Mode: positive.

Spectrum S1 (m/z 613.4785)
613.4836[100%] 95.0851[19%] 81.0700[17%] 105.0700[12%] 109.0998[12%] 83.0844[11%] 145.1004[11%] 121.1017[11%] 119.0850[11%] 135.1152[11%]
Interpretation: C39H65O5+; most likely C39H64O5 as [M+H]+. No structure assigned. Class: Glycerolipids. Estimated probability 0.86. Elutes at 23.1 min.
Peak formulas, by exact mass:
613.4836 = precursor
145.1004 = C11H13+
121.1017 = C9H13+
119.0850 = C9H11+
109.0998 = C8H13+
105.0700 = C8H9+
95.0851 = C7H11+
83.0844 = C6H11+
81.0700 = C6H9+

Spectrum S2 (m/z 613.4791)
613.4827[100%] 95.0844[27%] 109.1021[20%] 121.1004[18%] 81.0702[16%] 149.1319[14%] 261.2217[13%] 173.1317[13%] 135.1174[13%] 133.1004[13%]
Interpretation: Ion formula probably C39H65O5+. Elutes at 22.3 min.
Peak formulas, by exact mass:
613.4827 = precursor
261.2217 = C18H29O+
173.1317 = C13H17+
149.1319 = C11H17+
135.1174 = C10H15+
133.1004 = C10H13+
121.1004 = C9H13+
109.1021 = C8H13+
95.0844 = C7H11+
81.0702 = C6H9+

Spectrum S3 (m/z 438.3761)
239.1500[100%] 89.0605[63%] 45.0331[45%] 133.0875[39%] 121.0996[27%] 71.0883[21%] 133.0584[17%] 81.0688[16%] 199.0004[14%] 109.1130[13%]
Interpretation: Ion formula probably C23H52NO6+. This scan alone may not settle the call. Estimated probability 0.71. Elutes at 22.9 min.
Peak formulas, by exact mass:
239.1500 = C10H23O6+
81.0688 = C6H9+
45.0331 = C2H5O+

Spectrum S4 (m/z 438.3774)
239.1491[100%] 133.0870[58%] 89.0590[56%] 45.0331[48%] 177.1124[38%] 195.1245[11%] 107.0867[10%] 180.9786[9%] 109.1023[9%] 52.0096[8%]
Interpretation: Ion formula probably C23H52NO6+. Estimated probability 0.56. Elutes at 22.9 min.
Possible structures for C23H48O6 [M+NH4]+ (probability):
2-[2-[2-[2-(2-tridecoxyethoxy)ethoxy]ethoxy]ethoxy]ethanol, CCCCCCCCCCCCCOCCOCCOCCOCCOCCO, p=14%
not listed, p=86%
Peak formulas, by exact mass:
239.1491 = C10H23O6+
45.0331 = C2H5O+

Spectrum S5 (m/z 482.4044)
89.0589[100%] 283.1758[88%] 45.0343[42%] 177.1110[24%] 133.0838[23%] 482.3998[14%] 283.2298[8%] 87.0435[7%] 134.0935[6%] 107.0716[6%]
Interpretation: C25H56NO7+; most likely C25H52O7 as [M+NH4]+. No structure assigned. Class: Organooxygen compounds. Estimated probability 0.83. Elutes at 22.9 min.
Possible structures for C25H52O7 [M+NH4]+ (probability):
CCCCCCCCCCCCCOCCOCCOCCOCCOCCOCCO, p=12%
CCCCCCCCCCCC(C)OCCOCCOCCOCCOCCOCCO (in silico), p=7%
not listed, p=81%
Peak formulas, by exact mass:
482.3998 = precursor
283.1758 = C12H27O7+
87.0435 = C4H7O2+
45.0343 = C2H5O+

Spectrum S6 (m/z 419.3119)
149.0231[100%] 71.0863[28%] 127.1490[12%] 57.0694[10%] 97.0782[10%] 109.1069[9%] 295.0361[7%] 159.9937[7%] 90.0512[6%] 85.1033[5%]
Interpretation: [M+H]+ of C26H42O4; probably Diisononyl phthalate, CC(C)CCCCCCOC(=O)c1ccccc1C(=O)OCCCCCCC(C)C or a near isomer. Class: Benzene and substituted derivatives. Estimated probability 0.83. Elutes at 22.6 min.
Possible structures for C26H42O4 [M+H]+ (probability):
Diisononyl phthalate, CC(C)CCCCCCOC(=O)c1ccccc1C(=O)OCCCCCCC(C)C, p=36%
Bis(3,5,5-trimethylhexyl) phthalate, CC(CCOC(=O)c1ccccc1C(=O)OCCC(C)CC(C)(C)C)CC(C)(C)C, p=8%
not listed, p=56%
Peak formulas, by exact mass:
149.0231 = C8H5O3+
127.1490 = C9H19+
71.0863 = C5H11+
57.0694 = C4H9+

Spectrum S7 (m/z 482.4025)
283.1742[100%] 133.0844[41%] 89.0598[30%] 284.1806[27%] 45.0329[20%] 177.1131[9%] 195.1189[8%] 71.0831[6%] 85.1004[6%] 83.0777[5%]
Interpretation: C25H56NO7+; most likely C25H52O7 as [M+NH4]+. No structure assigned. Class: Organooxygen compounds. Estimated probability 0.82. Elutes at 22.9 min.
Possible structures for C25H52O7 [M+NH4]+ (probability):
CCCCCCCCCCCCCOCCOCCOCCOCCOCCOCCO, p=12%
CCCCCCCCCCCC(C)OCCOCCOCCOCCOCCOCCO (in silico), p=7%
not listed, p=81%
Peak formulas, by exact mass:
283.1742 = C12H27O7+
85.1004 = C6H13+
45.0329 = C2H5O+

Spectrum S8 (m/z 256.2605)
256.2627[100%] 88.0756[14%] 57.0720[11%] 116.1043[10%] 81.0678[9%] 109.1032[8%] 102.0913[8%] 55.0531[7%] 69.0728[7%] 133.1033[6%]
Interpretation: Ion formula C16H34NO+; adduct and structure open. This scan alone may not settle the call. Elutes at 23.3 min.

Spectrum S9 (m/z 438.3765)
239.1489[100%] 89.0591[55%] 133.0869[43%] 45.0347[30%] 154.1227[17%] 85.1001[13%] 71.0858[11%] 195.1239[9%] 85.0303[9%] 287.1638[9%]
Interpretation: Ion formula probably C23H52NO6+. Estimated probability 0.64. Elutes at 22.9 min.
Possible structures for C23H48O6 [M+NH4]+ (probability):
2-[2-[2-[2-(2-tridecoxyethoxy)ethoxy]ethoxy]ethoxy]ethanol, CCCCCCCCCCCCCOCCOCCOCCOCCOCCO, p=39%
CCCCCCCCCC(CCC)OCCOCCOCCOCCOCCO, p=3%
not listed, p=58%
Peak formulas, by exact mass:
239.1489 = C10H23O6+
154.1227 = C9H16NO+
85.1001 = C6H13+
71.0858 = C5H11+

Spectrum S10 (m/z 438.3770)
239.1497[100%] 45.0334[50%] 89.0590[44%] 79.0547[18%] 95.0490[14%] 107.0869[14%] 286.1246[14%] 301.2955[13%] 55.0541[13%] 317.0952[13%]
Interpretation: Ion formula probably C23H52NO6+. This scan alone may not settle the call. Estimated probability 0.66. Elutes at 23.1 min.
Possible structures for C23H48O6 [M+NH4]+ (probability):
2-[2-[2-[2-(2-tridecoxyethoxy)ethoxy]ethoxy]ethoxy]ethanol, CCCCCCCCCCCCCOCCOCCOCCOCCOCCO, p=24%
not listed, p=76%
Peak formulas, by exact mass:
239.1497 = C10H23O6+
95.0490 = C6H7O+
79.0547 = C6H7+
55.0541 = C4H7+
45.0334 = C2H5O+

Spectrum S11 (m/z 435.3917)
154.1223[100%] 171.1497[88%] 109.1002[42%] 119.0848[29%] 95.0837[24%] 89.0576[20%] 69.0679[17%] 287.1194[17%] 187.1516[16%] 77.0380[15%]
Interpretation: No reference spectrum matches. No confident formula. By mass alone: 171.1497 C9H19N2O+, 119.0848 C9H11+, 77.0380 C6H5+. Elutes at 22.9 min.

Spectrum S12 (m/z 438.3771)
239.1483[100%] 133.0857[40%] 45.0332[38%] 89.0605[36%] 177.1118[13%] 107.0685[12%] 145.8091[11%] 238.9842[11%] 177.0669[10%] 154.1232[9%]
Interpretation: Ion formula probably C23H52NO6+. This scan alone may not settle the call. Estimated probability 0.69. Elutes at 22.9 min.
Possible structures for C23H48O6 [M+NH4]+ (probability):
2-[2-[2-[2-(2-tridecoxyethoxy)ethoxy]ethoxy]ethoxy]ethanol, CCCCCCCCCCCCCOCCOCCOCCOCCOCCO, p=24%
not listed, p=76%
Peak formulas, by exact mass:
239.1483 = C10H23O6+
154.1232 = C9H16NO+
45.0332 = C2H5O+

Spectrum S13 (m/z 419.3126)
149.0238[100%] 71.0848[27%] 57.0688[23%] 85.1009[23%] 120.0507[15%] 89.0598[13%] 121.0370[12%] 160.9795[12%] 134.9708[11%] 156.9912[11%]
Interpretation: C26H43O4+; most likely C26H42O4 as [M+H]+. No structure assigned. Class: Benzene and substituted derivatives. This scan alone may not settle the call. Estimated probability 0.86. Elutes at 22.7 min.
Peak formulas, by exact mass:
149.0238 = C8H5O3+
85.1009 = C6H13+
71.0848 = C5H11+
57.0688 = C4H9+

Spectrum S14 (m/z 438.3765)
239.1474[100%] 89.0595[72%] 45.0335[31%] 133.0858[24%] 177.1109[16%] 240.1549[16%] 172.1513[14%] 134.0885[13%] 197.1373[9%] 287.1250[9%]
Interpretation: Ion formula probably C23H52NO6+. Estimated probability 0.64. Elutes at 22.9 min.
Possible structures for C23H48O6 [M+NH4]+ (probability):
2-[2-[2-[2-(2-tridecoxyethoxy)ethoxy]ethoxy]ethoxy]ethanol, CCCCCCCCCCCCCOCCOCCOCCOCCOCCO, p=39%
CCCCCCCC(CCCCC)OCCOCCOCCOCCOCCO, p=3%
not listed, p=58%
Peak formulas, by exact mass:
239.1474 = C10H23O6+
45.0335 = C2H5O+

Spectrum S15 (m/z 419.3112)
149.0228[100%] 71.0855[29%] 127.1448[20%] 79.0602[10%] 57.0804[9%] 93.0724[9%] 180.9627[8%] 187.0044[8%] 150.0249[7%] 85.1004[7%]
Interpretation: [M+H]+ of C26H42O4; probably Diisononyl phthalate, CC(C)CCCCCCOC(=O)c1ccccc1C(=O)OCCCCCCC(C)C or a near isomer. Class: Benzene and substituted derivatives. This scan alone may not settle the call. Estimated probability 0.71. Elutes at 22.6 min.
Possible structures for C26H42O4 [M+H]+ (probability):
Diisononyl phthalate, CC(C)CCCCCCOC(=O)c1ccccc1C(=O)OCCCCCCC(C)C, p=71%
Bis(3,5,5-trimethylhexyl) phthalate, CC(CCOC(=O)c1ccccc1C(=O)OCCC(C)CC(C)(C)C)CC(C)(C)C, p=7%
not listed, p=22%
Peak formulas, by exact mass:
149.0228 = C8H5O3+
85.1004 = C6H13+
71.0855 = C5H11+

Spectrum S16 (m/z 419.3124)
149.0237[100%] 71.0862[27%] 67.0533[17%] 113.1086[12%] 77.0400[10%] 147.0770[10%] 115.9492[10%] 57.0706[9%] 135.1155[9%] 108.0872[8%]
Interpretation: [M+H]+ of C26H42O4; probably Diisononyl phthalate, CC(C)CCCCCCOC(=O)c1ccccc1C(=O)OCCCCCCC(C)C or a near isomer. Class: Benzene and substituted derivatives. This scan alone may not settle the call. Estimated probability 0.71. Elutes at 22.6 min.
Possible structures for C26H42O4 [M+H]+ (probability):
Diisononyl phthalate, CC(C)CCCCCCOC(=O)c1ccccc1C(=O)OCCCCCCC(C)C, p=71%
Bis(3,5,5-trimethylhexyl) phthalate, CC(CCOC(=O)c1ccccc1C(=O)OCCC(C)CC(C)(C)C)CC(C)(C)C, p=7%
not listed, p=22%
Peak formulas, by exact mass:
149.0237 = C8H5O3+
135.1155 = C10H15+
71.0862 = C5H11+
67.0533 = C5H7+
57.0706 = C4H9+

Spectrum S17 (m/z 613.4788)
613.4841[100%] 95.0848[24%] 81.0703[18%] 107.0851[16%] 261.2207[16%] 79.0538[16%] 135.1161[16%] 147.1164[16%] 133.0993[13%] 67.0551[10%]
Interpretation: C39H65O5+; most likely C39H64O5 as [M+H]+. No structure assigned. Class: Glycerolipids. Estimated probability 0.89. Elutes at 22.3 min.
Peak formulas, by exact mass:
613.4841 = precursor
261.2207 = C18H29O+
147.1164 = C11H15+
135.1161 = C10H15+
107.0851 = C8H11+
95.0848 = C7H11+
81.0703 = C6H9+
79.0538 = C6H7+
67.0551 = C5H7+

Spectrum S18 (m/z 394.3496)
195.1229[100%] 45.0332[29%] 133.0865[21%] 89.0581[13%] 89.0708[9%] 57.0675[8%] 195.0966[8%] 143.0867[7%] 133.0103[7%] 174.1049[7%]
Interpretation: C21H48NO5+; most likely C21H44O5 as [M+NH4]+. No structure assigned. Class: Organooxygen compounds. This scan alone may not settle the call. Estimated probability 0.91. Elutes at 23.1 min.
Possible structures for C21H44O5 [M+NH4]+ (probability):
2-[2-[2-(2-tridecoxyethoxy)ethoxy]ethoxy]ethanol, CCCCCCCCCCCCCOCCOCCOCCOCCO, p=12%
2-[2-[2-(2-tridecan-7-yloxyethoxy)ethoxy]ethoxy]ethanol, CCCCCCC(CCCCCC)OCCOCCOCCOCCO, p=6%
CCCCCCCCCCCC(C)OCCOCCOCCOCCO (in silico), p=4%
not listed, p=78%
Peak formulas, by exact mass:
195.1229 = C8H19O5+
45.0332 = C2H5O+

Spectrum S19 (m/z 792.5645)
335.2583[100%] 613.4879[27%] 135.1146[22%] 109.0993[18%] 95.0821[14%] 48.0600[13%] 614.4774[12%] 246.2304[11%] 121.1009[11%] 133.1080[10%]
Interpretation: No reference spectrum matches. No confident formula. By mass alone: 121.1009 C9H13+. Elutes at 23.2 min.

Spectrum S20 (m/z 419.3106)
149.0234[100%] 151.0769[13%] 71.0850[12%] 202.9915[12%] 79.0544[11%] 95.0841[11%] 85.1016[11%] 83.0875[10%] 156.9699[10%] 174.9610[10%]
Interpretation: C26H43O4+; most likely C26H42O4 as [M+H]+. No structure assigned. Class: Benzene and substituted derivatives. This scan alone may not settle the call. Estimated probability 0.80. Elutes at 22.6 min.
Peak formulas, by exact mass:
149.0234 = C8H5O3+
95.0841 = C7H11+
85.1016 = C6H13+
79.0544 = C6H7+
71.0850 = C5H11+

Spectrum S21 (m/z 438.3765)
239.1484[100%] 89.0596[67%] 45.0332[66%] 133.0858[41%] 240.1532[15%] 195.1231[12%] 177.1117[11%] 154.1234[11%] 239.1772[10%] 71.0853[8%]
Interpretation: C23H52NO6+; most likely C23H48O6 as [M+NH4]+. No structure assigned. Class: Organooxygen compounds. Estimated probability 0.74. Elutes at 22.9 min.
Possible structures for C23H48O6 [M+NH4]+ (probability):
2-[2-[2-[2-(2-tridecoxyethoxy)ethoxy]ethoxy]ethoxy]ethanol, CCCCCCCCCCCCCOCCOCCOCCOCCOCCO, p=39%
CCCCCCCCCC(CCC)OCCOCCOCCOCCOCCO, p=5%
CCCCCCCCC(CCCC)OCCOCCOCCOCCOCCO, p=4%
CCCCCCCOCCOCCOCCOCCOCCOCCCCCC, p=3%
not listed, p=49%
Peak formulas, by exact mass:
239.1484 = C10H23O6+
195.1231 = C8H19O5+
154.1234 = C9H16NO+
71.0853 = C5H11+
45.0332 = C2H5O+

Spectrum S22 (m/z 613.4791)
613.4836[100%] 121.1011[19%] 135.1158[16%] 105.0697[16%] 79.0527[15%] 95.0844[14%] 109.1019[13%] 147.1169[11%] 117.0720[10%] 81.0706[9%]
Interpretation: C39H65O5+; most likely C39H64O5 as [M+H]+. No structure assigned. Estimated probability 0.96. Elutes at 22.2 min.
Peak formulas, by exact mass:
613.4836 = precursor
147.1169 = C11H15+
135.1158 = C10H15+
121.1011 = C9H13+
109.1019 = C8H13+
105.0697 = C8H9+
95.0844 = C7H11+
81.0706 = C6H9+

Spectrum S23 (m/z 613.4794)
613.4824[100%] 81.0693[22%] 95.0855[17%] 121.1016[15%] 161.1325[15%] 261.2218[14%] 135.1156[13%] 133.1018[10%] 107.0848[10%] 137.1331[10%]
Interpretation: Ion formula probably C39H65O5+. Elutes at 23.3 min.
Peak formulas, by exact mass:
613.4824 = precursor
261.2218 = C18H29O+
161.1325 = C12H17+
137.1331 = C10H17+
135.1156 = C10H15+
133.1018 = C10H13+
121.1016 = C9H13+
107.0848 = C8H11+
95.0855 = C7H11+
81.0693 = C6H9+

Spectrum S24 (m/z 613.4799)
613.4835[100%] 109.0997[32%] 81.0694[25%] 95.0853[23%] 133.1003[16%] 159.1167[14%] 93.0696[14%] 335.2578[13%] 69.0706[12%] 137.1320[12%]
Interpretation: Ion formula probably C39H65O5+. Elutes at 22.2 min.
Peak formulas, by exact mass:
613.4835 = precursor
335.2578 = C21H35O3+
159.1167 = C12H15+
137.1320 = C10H17+
133.1003 = C10H13+
109.0997 = C8H13+
95.0853 = C7H11+
93.0696 = C7H9+
81.0694 = C6H9+
69.0706 = C5H9+

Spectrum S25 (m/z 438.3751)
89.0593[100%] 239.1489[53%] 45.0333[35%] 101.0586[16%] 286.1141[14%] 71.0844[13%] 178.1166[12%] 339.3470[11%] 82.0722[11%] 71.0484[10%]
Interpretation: Ion formula probably C23H52NO6+. This scan alone may not settle the call. Estimated probability 0.64. Elutes at 23.1 min.
Possible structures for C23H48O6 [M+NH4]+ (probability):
2-[2-[2-[2-(2-tridecoxyethoxy)ethoxy]ethoxy]ethoxy]ethanol, CCCCCCCCCCCCCOCCOCCOCCOCCOCCO, p=21%
not listed, p=79%
Peak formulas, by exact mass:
239.1489 = C10H23O6+
101.0586 = C5H9O2+
71.0844 = C5H11+
71.0484 = C4H7O+
45.0333 = C2H5O+

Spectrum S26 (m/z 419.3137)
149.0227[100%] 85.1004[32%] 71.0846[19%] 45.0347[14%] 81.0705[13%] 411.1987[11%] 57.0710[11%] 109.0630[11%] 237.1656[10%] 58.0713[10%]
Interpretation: C26H43O4+; most likely C26H42O4 as [M+H]+. No structure assigned. Class: Benzene and substituted derivatives. Estimated probability 0.70. Elutes at 22.6 min.
Peak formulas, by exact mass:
149.0227 = C8H5O3+
85.1004 = C6H13+
81.0705 = C6H9+
71.0846 = C5H11+
45.0347 = C2H5O+

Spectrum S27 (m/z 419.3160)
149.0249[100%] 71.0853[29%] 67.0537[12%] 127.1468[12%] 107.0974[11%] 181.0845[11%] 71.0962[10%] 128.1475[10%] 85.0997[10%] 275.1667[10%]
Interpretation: C26H43O4+; most likely C26H42O4 as [M+H]+. No structure assigned. Some main peaks are unassigned, so the spectrum may be mixed. Elutes at 22.4 min.

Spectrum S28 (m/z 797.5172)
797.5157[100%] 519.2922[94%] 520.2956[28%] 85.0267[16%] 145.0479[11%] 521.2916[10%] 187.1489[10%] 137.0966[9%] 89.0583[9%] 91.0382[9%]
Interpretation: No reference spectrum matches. No confident formula. By mass alone: 137.0966 C9H13O+, 91.0382 C3H7O3+, 89.0583 C4H9O2+. Elutes at 22.8 min.

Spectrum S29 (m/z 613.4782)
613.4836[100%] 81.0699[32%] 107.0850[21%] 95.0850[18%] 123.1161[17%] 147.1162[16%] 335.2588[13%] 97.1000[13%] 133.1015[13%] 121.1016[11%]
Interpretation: C39H65O5+; most likely C39H64O5 as [M+H]+. No structure assigned. Class: Glycerolipids. Estimated probability 0.85. Elutes at 22.3 min.
Peak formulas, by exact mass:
613.4836 = precursor
335.2588 = C21H35O3+
147.1162 = C11H15+
133.1015 = C10H13+
123.1161 = C9H15+
121.1016 = C9H13+
107.0850 = C8H11+
97.1000 = C7H13+
95.0850 = C7H11+
81.0699 = C6H9+

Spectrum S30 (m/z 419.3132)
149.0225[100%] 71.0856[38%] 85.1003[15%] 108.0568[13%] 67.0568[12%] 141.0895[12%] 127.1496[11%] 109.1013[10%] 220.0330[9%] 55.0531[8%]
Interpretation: C26H43O4+; most likely C26H42O4 as [M+H]+. No structure assigned. Class: Benzene and substituted derivatives. Estimated probability 0.70. Elutes at 22.6 min.
Peak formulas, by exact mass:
149.0225 = C8H5O3+
141.0895 = C8H13O2+
109.1013 = C8H13+
108.0568 = C7H8O+•
85.1003 = C6H13+
71.0856 = C5H11+
55.0531 = C4H7+

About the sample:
Sample origin: Nepenthes x ventrata
MS platform: Bruker Daltonics maXis series
Run details: material: leaf blade; time: 72 h; treatment: untreated (no prey); method: diluted 1:10 injection, positive mode; extract: polar (methanol buffer)
Study: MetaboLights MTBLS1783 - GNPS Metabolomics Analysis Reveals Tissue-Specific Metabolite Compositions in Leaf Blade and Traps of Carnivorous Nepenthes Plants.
